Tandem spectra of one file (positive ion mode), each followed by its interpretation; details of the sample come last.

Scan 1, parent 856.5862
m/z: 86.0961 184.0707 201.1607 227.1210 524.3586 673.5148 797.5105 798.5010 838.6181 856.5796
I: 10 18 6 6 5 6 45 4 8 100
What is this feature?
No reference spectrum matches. No confident formula. Small ions: 86.0961 C5H12N+.

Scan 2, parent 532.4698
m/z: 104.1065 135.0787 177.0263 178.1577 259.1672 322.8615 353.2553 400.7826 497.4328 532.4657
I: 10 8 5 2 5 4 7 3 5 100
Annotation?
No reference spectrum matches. No confident formula. Neutral losses: H2O + NH3 to 497.4328. Small ions: 104.1065 C5H14NO+. Commonly read as 104.1065 (choline), though other structures fit.

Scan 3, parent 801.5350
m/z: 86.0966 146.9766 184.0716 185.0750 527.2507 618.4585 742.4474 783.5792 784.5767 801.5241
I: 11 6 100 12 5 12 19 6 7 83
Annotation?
Tentative composition C42H78N2O10P+.

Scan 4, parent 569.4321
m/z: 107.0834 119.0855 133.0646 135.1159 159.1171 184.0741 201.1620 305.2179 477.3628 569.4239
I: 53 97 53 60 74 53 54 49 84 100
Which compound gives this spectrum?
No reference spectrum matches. No confident formula. Small ions: 159.1171 C12H15+, 135.1159 C10H15+, 119.0855 C9H11+.

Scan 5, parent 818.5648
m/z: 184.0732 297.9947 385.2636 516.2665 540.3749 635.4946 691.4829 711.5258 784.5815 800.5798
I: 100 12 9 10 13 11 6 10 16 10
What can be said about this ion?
Tentative composition C42H81N3O10P+. Another ion of the same compound would help confirm this.
Fragment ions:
- 184.0732 = C5H15NO4P+
- 516.2665 = C20H43N3O10P+
- 691.4829 = C39H68N2O6P+
- 711.5258 = C36H76N2O9P+

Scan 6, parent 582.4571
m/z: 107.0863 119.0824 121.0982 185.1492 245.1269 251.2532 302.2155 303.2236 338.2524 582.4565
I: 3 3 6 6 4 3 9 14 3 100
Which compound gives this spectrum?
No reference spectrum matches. No confident formula.

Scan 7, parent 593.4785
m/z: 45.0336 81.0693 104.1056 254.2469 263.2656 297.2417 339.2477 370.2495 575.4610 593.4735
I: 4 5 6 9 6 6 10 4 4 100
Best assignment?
The ion at 297.2417 would be the monomer if this is a proton-bound dimer. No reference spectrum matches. No confident formula. Small ions: 81.0693 C6H9+, 45.0336 C2H5O+.

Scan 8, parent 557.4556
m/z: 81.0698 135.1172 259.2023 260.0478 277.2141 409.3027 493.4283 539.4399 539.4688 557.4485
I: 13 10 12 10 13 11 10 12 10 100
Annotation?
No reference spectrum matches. No confident formula. Small ions: 135.1172 C10H15+, 81.0698 C6H9+.

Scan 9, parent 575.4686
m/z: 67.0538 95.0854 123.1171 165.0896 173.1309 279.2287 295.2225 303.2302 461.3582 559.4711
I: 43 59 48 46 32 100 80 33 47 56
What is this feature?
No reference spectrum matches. No confident formula. Small ions: 123.1171 C9H15+, 95.0854 C7H11+, 67.0538 C5H7+.

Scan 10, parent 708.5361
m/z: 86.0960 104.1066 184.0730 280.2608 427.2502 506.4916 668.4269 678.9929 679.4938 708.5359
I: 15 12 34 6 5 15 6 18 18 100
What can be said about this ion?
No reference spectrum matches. No confident formula. Small ions: 104.1066 C5H14NO+, 86.0960 C5H12N+. Commonly read as 104.1066 (choline), though other structures fit.

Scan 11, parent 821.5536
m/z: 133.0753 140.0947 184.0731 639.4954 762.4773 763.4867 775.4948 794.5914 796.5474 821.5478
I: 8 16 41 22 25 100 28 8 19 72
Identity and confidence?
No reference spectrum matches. No confident formula. Small ions: 133.0753 C8H9N2+.

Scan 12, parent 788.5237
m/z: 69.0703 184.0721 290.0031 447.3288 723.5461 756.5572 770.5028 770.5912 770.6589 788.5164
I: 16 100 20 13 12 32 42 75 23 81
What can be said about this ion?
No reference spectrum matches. No confident formula. Small ions: 69.0703 C5H9+.

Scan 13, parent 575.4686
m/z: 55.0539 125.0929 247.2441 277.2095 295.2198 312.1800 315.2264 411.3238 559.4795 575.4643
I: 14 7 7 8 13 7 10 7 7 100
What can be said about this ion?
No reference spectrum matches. No confident formula. Small ions: 55.0539 C4H7+.

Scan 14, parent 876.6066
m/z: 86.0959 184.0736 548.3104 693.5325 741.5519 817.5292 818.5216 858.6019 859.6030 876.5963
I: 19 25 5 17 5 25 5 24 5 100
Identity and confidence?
Tentative composition C48H88NNaO9P+. Likely class: Glycerophospholipids.
Fragment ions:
- 86.0959 = C5H12N+
- 548.3104 = C28H48NNaO6P+
- 741.5519 = C44H79NaO5P+

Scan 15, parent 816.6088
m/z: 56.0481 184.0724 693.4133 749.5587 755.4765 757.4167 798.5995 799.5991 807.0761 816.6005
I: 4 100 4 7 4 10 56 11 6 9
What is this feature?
Tentative composition C45H87NO9P+.
Fragment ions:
- 184.0724 = C5H15NO4P+
- 798.5995 = C45H85NO8P+
- 816.6005 = precursor

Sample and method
Organism: Homo sapiens
Acquired on: 6545 Q-TOF LC/MS
Study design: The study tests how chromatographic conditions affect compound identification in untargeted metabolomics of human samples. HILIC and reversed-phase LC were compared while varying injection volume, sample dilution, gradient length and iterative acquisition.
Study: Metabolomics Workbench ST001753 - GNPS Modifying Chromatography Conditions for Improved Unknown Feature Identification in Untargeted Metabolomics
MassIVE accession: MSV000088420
